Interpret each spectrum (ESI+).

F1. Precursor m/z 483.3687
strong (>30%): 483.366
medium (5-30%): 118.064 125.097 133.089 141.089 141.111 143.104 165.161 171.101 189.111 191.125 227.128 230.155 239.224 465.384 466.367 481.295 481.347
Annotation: Composition C28H51O6+; not identified further. Possibly formed in the source. Retention time: 467 s.

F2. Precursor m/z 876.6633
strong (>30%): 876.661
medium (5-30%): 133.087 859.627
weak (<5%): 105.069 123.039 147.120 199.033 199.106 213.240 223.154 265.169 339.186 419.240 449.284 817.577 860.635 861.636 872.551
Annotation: Composition C44H94NO15+; not identified further. A better scan would help confirm this. Retention time: 469 s.

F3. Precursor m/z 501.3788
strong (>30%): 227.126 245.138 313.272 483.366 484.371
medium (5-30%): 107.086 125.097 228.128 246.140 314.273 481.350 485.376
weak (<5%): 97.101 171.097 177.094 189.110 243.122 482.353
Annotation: Tentative composition C28H53O7+. Retention time: 471 s.
Peak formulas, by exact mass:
- m/z 107.086 C8H11+
- m/z 125.097 C8H13O+
- m/z 189.110 C9H17O4+
- m/z 227.126 C12H19O4+
- m/z 245.138 C12H21O5+
- m/z 313.272 C19H37O3+
- m/z 483.366 C28H51O6+

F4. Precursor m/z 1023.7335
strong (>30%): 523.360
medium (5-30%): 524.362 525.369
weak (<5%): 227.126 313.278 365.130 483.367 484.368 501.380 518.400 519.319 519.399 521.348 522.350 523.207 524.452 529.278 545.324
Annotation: Tentative composition C56H104NaO14+. Much of the strong signal is not assigned to this ion. Retention time: 472 s.

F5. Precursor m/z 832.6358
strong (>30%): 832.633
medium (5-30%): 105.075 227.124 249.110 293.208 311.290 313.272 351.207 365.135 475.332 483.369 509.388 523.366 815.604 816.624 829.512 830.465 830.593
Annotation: Composition C42H90NO14+; not identified further. A better scan would help confirm this. Retention time: 472 s.

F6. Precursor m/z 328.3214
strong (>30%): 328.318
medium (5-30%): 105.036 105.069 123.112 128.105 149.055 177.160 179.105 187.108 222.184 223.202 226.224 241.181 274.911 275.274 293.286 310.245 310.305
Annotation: Tentative composition C20H42NO2+. Retention time: 472 s.

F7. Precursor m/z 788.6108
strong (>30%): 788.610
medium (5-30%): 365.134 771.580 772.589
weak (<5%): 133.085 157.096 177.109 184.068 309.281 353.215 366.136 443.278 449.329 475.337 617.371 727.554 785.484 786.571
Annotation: Composition C40H86NO13+; not identified further. A better scan would help confirm this. Retention time: 472 s.

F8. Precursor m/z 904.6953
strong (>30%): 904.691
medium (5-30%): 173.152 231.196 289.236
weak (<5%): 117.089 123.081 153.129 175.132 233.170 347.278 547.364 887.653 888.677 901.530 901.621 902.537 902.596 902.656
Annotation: Tentative composition C46H98NO15+. Another ion of the same compound would help confirm this. Estimated probability 0.70. Retention time: 473 s.
Peak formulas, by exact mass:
- m/z 117.089 C6H13O2+
- m/z 123.081 C8H11O+
- m/z 173.152 C10H21O2+
- m/z 175.132 C9H19O3+
- m/z 231.196 C13H27O3+
- m/z 289.236 C16H33O4+
- m/z 347.278 C19H39O5+
- m/z 887.653 C46H95O15+
- m/z 904.691 C46H98NO15+ (precursor)

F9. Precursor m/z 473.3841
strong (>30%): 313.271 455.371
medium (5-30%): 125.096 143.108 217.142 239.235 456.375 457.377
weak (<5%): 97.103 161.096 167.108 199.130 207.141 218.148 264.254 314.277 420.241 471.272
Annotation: Tentative composition C27H53O6+. Retention time: 473 s.
Peak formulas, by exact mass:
- m/z 125.096 C8H13O+
- m/z 217.142 C11H21O4+
- m/z 239.235 C16H31O+
- m/z 313.271 C19H37O3+
- m/z 455.371 C27H51O5+

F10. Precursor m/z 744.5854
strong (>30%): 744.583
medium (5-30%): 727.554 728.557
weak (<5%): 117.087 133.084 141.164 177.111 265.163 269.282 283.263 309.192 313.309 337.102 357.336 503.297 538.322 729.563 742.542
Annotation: Tentative composition C38H82NO12+. A better scan would help confirm this. Estimated probability 0.87. Retention time: 474 s.
Peak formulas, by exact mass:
- m/z 133.084 C6H13O3+
- m/z 141.164 C10H21+
- m/z 177.111 C8H17O4+
- m/z 265.163 C12H25O6+
- m/z 269.282 C18H37O+
- m/z 283.263 C18H35O2+
- m/z 313.309 C20H41O2+
- m/z 357.336 C22H45O3+
- m/z 727.554 C38H79O12+
- m/z 744.583 C38H82NO12+ (precursor)

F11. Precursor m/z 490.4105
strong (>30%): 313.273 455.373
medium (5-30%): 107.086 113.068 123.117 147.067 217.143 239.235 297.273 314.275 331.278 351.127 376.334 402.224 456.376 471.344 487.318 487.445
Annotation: Tentative composition C27H56NO6+. Retention time: 474 s.
Peak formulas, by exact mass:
- m/z 107.086 C8H11+
- m/z 123.117 C9H15+
- m/z 217.143 C11H21O4+
- m/z 239.235 C16H31O+
- m/z 313.273 C19H37O3+
- m/z 455.373 C27H51O5+

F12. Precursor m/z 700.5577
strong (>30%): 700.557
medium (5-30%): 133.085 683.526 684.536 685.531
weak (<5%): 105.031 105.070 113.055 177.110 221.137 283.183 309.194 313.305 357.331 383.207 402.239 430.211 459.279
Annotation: Ion C36H78NO11+, likely [M+NH4]+ of C36H74O11; structure open. A better scan would help confirm this. Estimated probability 0.76. Retention time: 474 s.
Structure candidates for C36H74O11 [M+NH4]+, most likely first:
- 35% CCCCCCCCCCCCCCCCOCCOCCOCCOCCOCCOCCOCCOCCOCCOCCO
- 65% other
Peak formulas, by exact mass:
- m/z 105.070 C8H9+
- m/z 133.085 C6H13O3+
- m/z 177.110 C8H17O4+
- m/z 221.137 C10H21O5+
- m/z 313.305 C20H41O2+
- m/z 357.331 C22H45O3+
- m/z 459.279 C20H43O11+
- m/z 683.526 C36H75O11+
- m/z 700.557 C36H78NO11+ (precursor)

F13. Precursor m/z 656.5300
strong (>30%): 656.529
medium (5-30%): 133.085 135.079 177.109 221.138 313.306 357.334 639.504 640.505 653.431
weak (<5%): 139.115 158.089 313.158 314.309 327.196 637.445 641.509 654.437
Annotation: Tentative composition C34H74NO10+. A better scan would help confirm this. Retention time: 475 s.

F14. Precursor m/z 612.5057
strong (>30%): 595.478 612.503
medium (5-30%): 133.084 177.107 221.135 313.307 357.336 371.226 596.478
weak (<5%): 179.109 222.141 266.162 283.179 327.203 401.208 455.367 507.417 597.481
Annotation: [M+NH4]+ of C32H66O9; a weak lead is CCCCCCCCCCCCCCCCOCCOCCOCCOCCOCCOCCOCCOCCO or something close to it. Estimated probability 0.50. Retention time: 477 s.
Structure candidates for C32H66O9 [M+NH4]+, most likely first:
- 50% CCCCCCCCCCCCCCCCOCCOCCOCCOCCOCCOCCOCCOCCO
- 50% other
Peak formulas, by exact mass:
- m/z 221.135 C10H21O5+
- m/z 313.307 C20H41O2+
- m/z 371.226 C16H35O9+
- m/z 507.417 C28H59O7+
- m/z 595.478 C32H67O9+
- m/z 612.503 C32H70NO9+ (precursor)

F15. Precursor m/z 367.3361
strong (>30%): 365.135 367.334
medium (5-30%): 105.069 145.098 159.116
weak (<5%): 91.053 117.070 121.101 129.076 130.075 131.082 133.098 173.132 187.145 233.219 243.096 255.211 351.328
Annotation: Tentative composition C27H43+. A better scan would help confirm this. Much of the strong signal is not assigned to this ion. Retention time: 479 s.

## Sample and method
Source: Homo sapiens
Mass spectrometer: maXis
Study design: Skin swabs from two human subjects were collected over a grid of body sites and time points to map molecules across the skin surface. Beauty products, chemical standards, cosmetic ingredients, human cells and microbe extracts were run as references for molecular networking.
Run details: material: skin swab
Project: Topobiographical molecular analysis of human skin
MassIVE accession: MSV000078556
